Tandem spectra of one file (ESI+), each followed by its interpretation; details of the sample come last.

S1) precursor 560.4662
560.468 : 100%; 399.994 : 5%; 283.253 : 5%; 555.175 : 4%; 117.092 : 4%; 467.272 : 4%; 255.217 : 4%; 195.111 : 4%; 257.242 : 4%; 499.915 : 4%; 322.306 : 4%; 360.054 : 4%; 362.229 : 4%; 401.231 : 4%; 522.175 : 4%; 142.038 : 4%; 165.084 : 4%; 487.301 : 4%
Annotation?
Ion formula probably C33H63NNaO4+. This ion alone may not settle the call. RT 13.8 min.

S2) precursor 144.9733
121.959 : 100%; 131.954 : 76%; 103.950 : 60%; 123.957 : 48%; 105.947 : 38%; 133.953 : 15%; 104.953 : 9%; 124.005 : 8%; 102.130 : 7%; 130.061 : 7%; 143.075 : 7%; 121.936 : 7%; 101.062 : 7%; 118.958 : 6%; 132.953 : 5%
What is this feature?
Likely inorganic or metal-containing ion. Estimated probability 0.80. RT 13.8 min.

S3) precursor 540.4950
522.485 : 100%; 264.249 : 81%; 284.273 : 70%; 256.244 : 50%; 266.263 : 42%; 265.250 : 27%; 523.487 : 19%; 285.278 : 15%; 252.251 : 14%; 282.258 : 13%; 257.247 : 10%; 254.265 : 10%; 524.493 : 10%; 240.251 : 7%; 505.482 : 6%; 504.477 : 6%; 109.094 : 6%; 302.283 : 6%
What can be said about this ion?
Composition C33H66NO4+; not identified further. RT 13.9 min.

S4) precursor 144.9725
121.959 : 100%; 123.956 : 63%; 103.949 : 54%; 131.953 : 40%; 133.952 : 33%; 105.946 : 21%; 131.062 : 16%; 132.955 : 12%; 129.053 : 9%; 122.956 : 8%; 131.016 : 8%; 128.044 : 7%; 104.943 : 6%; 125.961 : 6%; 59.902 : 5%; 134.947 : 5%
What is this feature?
Likely inorganic or metal-containing ion. Estimated probability 0.80. RT 14.4 min.

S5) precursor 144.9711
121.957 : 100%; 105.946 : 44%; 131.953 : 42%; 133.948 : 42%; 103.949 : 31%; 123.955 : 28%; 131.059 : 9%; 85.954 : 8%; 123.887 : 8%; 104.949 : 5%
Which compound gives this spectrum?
Likely inorganic or metal-containing ion. Estimated probability 0.80. RT 15.5 min.

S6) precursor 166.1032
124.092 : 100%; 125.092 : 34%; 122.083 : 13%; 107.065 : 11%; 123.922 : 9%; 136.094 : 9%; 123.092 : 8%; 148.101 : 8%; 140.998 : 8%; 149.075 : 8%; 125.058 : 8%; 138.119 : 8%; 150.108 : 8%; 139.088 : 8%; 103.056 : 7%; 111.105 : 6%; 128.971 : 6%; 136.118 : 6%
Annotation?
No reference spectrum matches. Formula: undetermined. Neutral losses: C2H2O to 124.092. RT 16.2 min.

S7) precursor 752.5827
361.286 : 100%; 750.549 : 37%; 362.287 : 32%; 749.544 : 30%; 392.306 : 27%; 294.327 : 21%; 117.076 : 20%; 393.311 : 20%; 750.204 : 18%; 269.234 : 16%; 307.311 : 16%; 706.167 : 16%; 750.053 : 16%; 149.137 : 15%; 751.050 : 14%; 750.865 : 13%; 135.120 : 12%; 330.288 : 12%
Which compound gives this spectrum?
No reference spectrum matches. Formula: undetermined. RT 16.2 min.

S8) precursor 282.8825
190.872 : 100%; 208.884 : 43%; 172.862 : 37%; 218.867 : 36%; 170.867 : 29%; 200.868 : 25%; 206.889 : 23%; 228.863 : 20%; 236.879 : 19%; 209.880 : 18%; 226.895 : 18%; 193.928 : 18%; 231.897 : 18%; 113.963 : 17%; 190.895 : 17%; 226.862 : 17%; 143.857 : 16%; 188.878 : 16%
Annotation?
Likely inorganic or metal-containing ion. This scan alone may not settle the call. Estimated probability 0.78. RT 16.5 min.

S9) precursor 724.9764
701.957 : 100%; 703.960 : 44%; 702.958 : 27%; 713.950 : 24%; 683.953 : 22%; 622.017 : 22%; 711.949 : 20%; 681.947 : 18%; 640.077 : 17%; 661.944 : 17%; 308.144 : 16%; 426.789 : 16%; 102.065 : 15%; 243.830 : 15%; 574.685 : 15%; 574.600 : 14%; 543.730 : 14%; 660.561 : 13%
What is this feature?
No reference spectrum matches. Formula: undetermined. Low-mass fragments fit 102.065 C3H8N3O+. RT 17.0 min.

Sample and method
Species: Homo sapiens
Acquired on: maXis
Method: aqueous extract, maXis
Material: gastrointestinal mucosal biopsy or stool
Study: Human dataset
